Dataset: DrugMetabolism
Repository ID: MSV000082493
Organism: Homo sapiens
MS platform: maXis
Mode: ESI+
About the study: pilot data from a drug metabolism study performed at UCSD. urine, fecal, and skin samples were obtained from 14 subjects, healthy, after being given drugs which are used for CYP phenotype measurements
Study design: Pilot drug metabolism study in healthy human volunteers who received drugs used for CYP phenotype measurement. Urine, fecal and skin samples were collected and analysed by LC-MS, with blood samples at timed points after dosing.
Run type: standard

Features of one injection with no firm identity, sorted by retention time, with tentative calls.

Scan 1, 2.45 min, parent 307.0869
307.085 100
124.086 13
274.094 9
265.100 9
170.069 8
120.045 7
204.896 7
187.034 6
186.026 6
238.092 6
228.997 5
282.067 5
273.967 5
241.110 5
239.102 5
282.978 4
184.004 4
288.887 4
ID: Best ion formula, uncertain: C13H15N4O3S+. This scan alone may not settle the call.

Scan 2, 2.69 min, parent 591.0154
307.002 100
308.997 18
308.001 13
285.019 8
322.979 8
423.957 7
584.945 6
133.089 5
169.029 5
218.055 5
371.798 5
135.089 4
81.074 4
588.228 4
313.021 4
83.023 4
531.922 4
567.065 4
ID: The ion is C20H18Cl2N8NaO4S2+.

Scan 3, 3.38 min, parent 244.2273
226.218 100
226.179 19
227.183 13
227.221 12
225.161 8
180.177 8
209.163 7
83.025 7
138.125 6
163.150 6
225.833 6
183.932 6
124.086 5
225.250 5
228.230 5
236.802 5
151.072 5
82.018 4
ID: Best ion formula, uncertain: C14H30NO2+. This scan alone may not settle the call.

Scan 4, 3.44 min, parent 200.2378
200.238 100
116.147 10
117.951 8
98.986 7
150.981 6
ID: Best ion formula, uncertain: C13H30N+. This scan alone may not settle the call.

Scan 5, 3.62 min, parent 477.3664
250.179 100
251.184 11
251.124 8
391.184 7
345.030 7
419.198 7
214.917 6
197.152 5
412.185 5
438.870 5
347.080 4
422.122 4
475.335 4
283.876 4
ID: Tentative formulas, best first: C28H49N2O4+ (45% of fragment height).

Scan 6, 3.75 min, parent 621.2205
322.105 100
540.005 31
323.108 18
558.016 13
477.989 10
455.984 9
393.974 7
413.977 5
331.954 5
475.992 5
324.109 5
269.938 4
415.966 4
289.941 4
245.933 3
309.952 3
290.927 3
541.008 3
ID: Likely formula C17H17NO4 ([2M+Na]+, ion C34H34N2NaO8+). This ion alone may not settle the call.

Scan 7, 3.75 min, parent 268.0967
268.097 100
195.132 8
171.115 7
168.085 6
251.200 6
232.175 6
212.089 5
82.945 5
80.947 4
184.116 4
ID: Best ion formula, uncertain: C16H14NO3+. This scan alone may not settle the call.

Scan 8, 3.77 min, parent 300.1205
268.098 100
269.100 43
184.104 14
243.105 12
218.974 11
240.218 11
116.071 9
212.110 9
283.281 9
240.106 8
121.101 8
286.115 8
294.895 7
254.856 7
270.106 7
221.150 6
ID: Likely formula C17H17NO4 ([M+H]+, ion C17H18NO4+). This scan alone may not settle the call.
Chance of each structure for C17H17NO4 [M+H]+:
  COC(=O)c1cc2cc3c4c(c2oc1=O)CCCN4CCC3 (in silico), p=15%
  other, p=85%
Annotated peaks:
  268.098 = C16H14NO3+ loss of CH4O
  121.101 = C9H13+
  116.071 = C5H10NO2+

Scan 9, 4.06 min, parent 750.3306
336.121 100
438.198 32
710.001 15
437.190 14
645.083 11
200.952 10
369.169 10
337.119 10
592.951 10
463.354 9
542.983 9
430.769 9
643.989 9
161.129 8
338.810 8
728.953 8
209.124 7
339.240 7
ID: Tentative formulas, best first: C37H52NO15+ (53% of fragment height).

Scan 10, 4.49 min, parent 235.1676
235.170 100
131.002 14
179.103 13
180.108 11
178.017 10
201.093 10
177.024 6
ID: Best ion formula, uncertain: C15H23O2+. This scan alone may not settle the call.

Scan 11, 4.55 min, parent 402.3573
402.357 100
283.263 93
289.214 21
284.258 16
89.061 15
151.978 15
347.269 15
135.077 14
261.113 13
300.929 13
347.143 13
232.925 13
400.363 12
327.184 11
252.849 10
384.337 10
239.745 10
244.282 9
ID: The ion is C23H48NO4+. This scan alone may not settle the call.

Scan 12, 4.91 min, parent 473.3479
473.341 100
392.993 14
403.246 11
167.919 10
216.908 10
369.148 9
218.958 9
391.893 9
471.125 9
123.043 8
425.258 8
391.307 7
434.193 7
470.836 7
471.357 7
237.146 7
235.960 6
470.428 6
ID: Best ion formula, uncertain: C26H49O7+. This scan alone may not settle the call.

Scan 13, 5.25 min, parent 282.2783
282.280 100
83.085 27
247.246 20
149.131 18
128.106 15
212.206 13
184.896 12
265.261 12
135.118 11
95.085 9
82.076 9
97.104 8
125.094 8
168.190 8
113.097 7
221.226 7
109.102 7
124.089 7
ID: Best ion formula, uncertain: C18H36NO+.

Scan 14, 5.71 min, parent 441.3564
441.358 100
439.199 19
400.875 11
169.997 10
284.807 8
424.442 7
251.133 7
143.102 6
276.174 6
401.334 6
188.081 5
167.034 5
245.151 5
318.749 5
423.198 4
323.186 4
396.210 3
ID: The ion is C24H50NaO5+. This ion alone may not settle the call.

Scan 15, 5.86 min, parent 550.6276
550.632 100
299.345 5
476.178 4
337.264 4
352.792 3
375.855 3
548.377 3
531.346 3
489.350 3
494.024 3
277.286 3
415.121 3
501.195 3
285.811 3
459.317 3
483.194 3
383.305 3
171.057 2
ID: Best ion formula, uncertain: C38H80N+.

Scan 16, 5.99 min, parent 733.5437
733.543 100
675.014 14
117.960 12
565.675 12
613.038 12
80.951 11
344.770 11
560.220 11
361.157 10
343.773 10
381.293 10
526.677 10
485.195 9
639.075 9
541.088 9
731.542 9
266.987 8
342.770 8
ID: Best ion formula, uncertain: C38H78NaO11+. This ion alone may not settle the call.

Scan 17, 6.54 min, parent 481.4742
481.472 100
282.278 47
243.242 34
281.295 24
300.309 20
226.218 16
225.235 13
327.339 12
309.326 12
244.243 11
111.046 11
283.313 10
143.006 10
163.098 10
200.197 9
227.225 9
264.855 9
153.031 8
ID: Best ion formula, uncertain: C30H61N2O2+. This scan alone may not settle the call.

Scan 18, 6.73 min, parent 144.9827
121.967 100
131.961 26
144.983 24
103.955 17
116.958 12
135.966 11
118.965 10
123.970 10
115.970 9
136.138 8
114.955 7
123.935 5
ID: Likely inorganic or metal-containing ion.

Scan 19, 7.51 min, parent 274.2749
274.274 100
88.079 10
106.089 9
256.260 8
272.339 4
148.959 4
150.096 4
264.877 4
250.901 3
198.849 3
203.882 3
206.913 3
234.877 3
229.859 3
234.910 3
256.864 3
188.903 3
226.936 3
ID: Best ion formula, uncertain: C16H36NO2+.
